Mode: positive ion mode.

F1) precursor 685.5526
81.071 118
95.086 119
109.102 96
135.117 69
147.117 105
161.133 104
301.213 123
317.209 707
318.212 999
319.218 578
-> Small ions: 109.102 C8H13+, 95.086 C7H11+, 81.071 C6H9+. RT 24.2 min.

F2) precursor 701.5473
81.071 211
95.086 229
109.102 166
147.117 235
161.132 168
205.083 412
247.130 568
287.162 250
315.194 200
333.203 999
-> Best ion formula, uncertain: C45H74NaO4+. Another ion of the same compound would help confirm this. RT 23.2 min.

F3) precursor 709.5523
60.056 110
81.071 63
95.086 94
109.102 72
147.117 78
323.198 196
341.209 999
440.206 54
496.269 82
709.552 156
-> Small ions: 109.102 C8H13+, 95.086 C7H11+, 81.071 C6H9+. RT 23.2 min.

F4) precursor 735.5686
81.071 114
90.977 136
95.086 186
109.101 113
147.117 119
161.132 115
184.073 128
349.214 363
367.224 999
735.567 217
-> Small ions: 109.101 C8H13+, 95.086 C7H11+, 81.071 C6H9+. RT 23.3 min.

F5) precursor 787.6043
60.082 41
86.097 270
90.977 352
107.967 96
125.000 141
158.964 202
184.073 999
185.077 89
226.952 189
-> Composition C44H85NO8P+; not identified further. The selected precursor is its M+1 isotope peak. RT 26.8 min.

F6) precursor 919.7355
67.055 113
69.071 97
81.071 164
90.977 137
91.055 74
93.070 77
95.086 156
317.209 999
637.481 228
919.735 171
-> Composition C57H100NaO7+; not identified further. RT 25.5 min.

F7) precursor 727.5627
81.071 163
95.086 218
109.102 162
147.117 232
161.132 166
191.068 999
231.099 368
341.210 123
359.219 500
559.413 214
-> A weak lead: CE 20:4;O2, C47H76O4, [M+Na]+. RT 23.5 min.
Assigned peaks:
81.071 C6H9+
95.086 C7H11+
109.102 C8H13+
161.132 C12H17+
191.068 C9H12NaO3+
231.099 C12H16NaO3+
341.210 C20H30NaO3+
559.413 C36H56NaO3+

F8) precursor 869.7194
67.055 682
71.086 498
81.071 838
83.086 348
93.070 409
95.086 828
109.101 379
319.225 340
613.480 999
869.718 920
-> Small ions: 109.101 C8H13+, 95.086 C7H11+, 93.070 C7H9+, 83.086 C6H11+, 81.071 C6H9+, 71.086 C5H11+, 67.055 C5H7+. RT 23.7 min.

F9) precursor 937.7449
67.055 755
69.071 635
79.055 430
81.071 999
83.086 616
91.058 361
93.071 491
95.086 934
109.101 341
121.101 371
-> Best ion formula, uncertain: C57H102NaO8+. RT 23.3 min.
Assigned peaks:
67.055 C5H7+
69.071 C5H9+
79.055 C6H7+
81.071 C6H9+
83.086 C6H11+
93.071 C7H9+
95.086 C7H11+
109.101 C8H13+

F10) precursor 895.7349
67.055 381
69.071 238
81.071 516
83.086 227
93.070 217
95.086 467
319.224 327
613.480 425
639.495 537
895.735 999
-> Composition C55H100NaO7+; not identified further. RT 23.7 min.
Assigned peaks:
67.055 C5H7+
69.071 C5H9+
81.071 C6H9+
83.086 C6H11+
93.070 C7H9+
95.086 C7H11+
895.735 C55H100NaO7+ precursor

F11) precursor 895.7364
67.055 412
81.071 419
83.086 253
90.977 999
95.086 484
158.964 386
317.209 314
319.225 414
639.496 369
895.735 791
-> Best ion formula, uncertain: C55H100NaO7+. RT 24.7 min.
Assigned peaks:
67.055 C5H7+
81.071 C6H9+
83.086 C6H11+
95.086 C7H11+
317.209 C18H30NaO3+
319.225 C18H32NaO3+
639.496 C39H68NaO5+
895.735 C55H100NaO7+ precursor

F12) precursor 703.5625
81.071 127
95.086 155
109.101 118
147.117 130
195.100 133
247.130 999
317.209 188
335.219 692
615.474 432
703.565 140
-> Best ion formula, uncertain: C45H76NaO4+. RT 23.6 min.

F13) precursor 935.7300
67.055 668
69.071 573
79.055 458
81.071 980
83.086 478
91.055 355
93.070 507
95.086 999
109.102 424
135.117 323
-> Likely formula C57H100O8 ([M+Na]+, ion C57H100NaO8+). A better scan would help confirm this. RT 23.4 min.
Assigned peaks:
67.055 C5H7+
69.071 C5H9+
79.055 C6H7+
81.071 C6H9+
83.086 C6H11+
91.055 C7H7+
93.070 C7H9+
95.086 C7H11+
109.102 C8H13+

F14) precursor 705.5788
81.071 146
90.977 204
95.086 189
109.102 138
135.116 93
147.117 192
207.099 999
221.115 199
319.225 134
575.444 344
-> Best ion formula, uncertain: C45H78NaO4+. Another ion of the same compound would help confirm this. RT 24.1 min.
Assigned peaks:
81.071 C6H9+
95.086 C7H11+
109.102 C8H13+
207.099 C10H16NaO3+
221.115 C11H18NaO3+
319.225 C18H32NaO3+

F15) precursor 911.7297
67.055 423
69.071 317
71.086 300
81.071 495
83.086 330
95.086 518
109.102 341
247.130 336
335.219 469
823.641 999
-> Best ion formula, uncertain: C55H100NaO8+. RT 23.6 min.
Assigned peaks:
67.055 C5H7+
69.071 C5H9+
71.086 C5H11+
81.071 C6H9+
83.086 C6H11+
95.086 C7H11+
109.102 C8H13+

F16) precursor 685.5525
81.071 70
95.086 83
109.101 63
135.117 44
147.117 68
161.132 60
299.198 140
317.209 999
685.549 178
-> Best ion formula, uncertain: C45H74NaO3+. RT 23.4 min.

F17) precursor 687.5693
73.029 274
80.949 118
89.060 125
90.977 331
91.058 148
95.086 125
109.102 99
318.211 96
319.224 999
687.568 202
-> Composition C45H76NaO3+; not identified further. RT 24.7 min.

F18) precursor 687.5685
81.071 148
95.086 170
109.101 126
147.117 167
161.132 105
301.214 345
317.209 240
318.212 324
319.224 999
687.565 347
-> Likely formula C45H76O3 ([M+Na]+, ion C45H76NaO3+). RT 24.1 min.

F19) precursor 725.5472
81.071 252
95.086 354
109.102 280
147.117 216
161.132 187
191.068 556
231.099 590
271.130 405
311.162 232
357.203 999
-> Small ions: 109.102 C8H13+, 95.086 C7H11+, 81.071 C6H9+. RT 23.0 min.

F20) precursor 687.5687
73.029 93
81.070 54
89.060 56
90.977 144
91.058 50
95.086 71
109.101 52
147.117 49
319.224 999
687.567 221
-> Composition C45H76NaO3+; not identified further. RT 25.3 min.

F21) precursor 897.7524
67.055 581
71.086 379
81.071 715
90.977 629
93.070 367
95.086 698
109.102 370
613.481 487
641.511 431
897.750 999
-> Small ions: 109.102 C8H13+, 95.086 C7H11+, 93.070 C7H9+, 81.071 C6H9+, 71.086 C5H11+, 67.055 C5H7+. RT 24.4 min.

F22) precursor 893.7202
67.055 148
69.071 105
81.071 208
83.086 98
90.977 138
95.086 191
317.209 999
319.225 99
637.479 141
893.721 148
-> Composition C55H98NaO7+; not identified further. RT 25.3 min.

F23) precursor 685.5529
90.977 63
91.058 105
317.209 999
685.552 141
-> Best ion formula, uncertain: C45H74NaO3+. RT 25.1 min.

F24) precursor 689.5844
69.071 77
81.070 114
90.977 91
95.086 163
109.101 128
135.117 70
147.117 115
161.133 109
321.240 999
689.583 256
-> Best ion formula, uncertain: C45H78NaO3+. RT 24.3 min.

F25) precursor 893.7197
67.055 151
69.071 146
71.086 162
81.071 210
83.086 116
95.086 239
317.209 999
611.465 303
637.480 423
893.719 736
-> Composition C55H98NaO7+; not identified further. RT 23.9 min.
Assigned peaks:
67.055 C5H7+
69.071 C5H9+
71.086 C5H11+
81.071 C6H9+
83.086 C6H11+
95.086 C7H11+
611.465 C37H64NaO5+
893.719 C55H98NaO7+ precursor

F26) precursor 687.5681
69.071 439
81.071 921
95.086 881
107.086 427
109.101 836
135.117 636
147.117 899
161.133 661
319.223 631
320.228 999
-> Best ion formula, uncertain: C45H76NaO3+. A better scan would help confirm this. RT 23.7 min.
Assigned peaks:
69.071 C5H9+
81.071 C6H9+
95.086 C7H11+
107.086 C8H11+
109.101 C8H13+
161.133 C12H17+

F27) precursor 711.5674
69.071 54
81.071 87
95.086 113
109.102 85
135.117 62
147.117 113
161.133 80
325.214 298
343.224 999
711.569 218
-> Best ion formula, uncertain: C47H76NaO3+. RT 23.6 min.

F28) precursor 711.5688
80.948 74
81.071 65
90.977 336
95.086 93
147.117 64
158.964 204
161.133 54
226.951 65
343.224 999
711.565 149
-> Small ions: 161.133 C12H17+, 95.086 C7H11+, 81.071 C6H9+. RT 24.6 min.

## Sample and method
Source given for the study: Homo sapiens
Mass spectrometer: Q Exactive Plus
Project: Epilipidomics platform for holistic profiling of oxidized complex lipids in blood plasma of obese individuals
